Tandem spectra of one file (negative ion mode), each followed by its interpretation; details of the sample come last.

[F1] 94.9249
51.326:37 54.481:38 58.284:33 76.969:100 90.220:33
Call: Likely inorganic or metal-containing ion. A better scan would help confirm this. Confidence 0.78. Retention 22.4 min. Collision energy 35.

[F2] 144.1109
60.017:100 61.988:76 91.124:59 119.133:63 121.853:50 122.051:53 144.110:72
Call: Best ion formula, uncertain: C8H15O2-. What was isolated is the M+1 isotope of that ion. Retention 22.4 min. Collision energy 35.

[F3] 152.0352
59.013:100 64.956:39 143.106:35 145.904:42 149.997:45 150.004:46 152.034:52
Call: Ion formula C7H6NO3-; adduct and structure open. A better scan would help confirm this. Some main peaks are unassigned, so the spectrum may be mixed. Retention 22.4 min. Collision energy 35.

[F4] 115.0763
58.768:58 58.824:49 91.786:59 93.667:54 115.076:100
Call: Best ion formula, uncertain: C6H11O2-. A better scan would help confirm this. Some main peaks are unassigned, so the spectrum may be mixed. Retention 22.4 min. Collision energy 35.

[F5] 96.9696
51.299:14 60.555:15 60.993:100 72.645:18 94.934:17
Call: Best ion formula, uncertain: CH2ClO3-. A better scan would help confirm this. Confidence 0.88. Retention 22.5 min. Collision energy 35.
Possible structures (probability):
- Carbonic acid, O=C(O)O as [M+Cl]-, p=0.20
- chloromethanetriol, OC(O)(O)Cl as [M-H]-, p=0.09
- something else, p=0.71
Peak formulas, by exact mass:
- 60.993: CHO3- (HCl lost)

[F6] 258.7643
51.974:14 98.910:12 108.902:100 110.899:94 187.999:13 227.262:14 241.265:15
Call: Likely inorganic or metal-containing ion. A better scan would help confirm this. Confidence 0.78. Retention 22.5 min. Collision energy 35.

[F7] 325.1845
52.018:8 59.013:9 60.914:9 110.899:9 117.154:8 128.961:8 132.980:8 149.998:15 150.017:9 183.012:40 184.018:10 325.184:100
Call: [M-H]- of C18H30O3S; a weak lead is Dodecylbenzenesulfonic acid, CCCCCCCCCCCCc1ccc(S(=O)(=O)O)cc1 or something close to it. Retention 22.5 min. Collision energy 35.

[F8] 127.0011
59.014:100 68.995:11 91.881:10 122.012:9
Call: Best ion formula, uncertain: C3H2F3O2-. Some main peaks are unassigned, so the spectrum may be mixed. Retention 22.5 min. Collision energy 35.

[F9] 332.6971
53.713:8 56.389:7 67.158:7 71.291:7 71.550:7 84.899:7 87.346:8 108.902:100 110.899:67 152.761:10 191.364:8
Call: Likely inorganic or metal-containing ion. A better scan would help confirm this. Confidence 0.78. Retention 22.5 min. Collision energy 35.

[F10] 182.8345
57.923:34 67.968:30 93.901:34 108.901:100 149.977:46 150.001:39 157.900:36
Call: Likely inorganic or metal-containing ion. Confidence 0.65. Retention 22.5 min. Collision energy 35.

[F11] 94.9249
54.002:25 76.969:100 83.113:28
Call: Likely inorganic or metal-containing ion. A better scan would help confirm this. Confidence 0.78. Retention 22.5 min. Collision energy 35.

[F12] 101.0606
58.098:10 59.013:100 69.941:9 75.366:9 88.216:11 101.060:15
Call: C5H9O2-; most likely C5H10O2 as [M-H]-. No structure assigned. A better scan would help confirm this. Confidence 0.77. Retention 22.5 min. Collision energy 35.
Peak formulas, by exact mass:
- 101.060: C5H9O2- precursor
- 59.013: C2H3O2- (C3H6 lost)

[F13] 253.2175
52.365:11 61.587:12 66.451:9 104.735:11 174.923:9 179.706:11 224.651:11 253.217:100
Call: Best ion formula, uncertain: C16H29O2-. A better scan would help confirm this. Retention 22.5 min. Collision energy 35.

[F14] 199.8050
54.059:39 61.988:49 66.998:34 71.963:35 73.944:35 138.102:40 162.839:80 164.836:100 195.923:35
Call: Likely inorganic or metal-containing ion. A better scan would help confirm this. Confidence 0.78. The spectrum may be mixed. Retention 22.5 min. Collision energy 35.

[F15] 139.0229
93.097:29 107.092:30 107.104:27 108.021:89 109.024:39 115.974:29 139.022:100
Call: Ion formula C6H4NO3-; adduct and structure open. What was isolated is the M+1 isotope of that ion. Retention 22.5 min. Collision energy 35.

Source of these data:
Species: Vibrio cholerae
MS platform: Thermo Fusion Orbitrap
Sample metadata: method: hilic neg; strain: N16961 background; material: bacterial cells; sample source: Bacterial origin; factor: mutanat
Study: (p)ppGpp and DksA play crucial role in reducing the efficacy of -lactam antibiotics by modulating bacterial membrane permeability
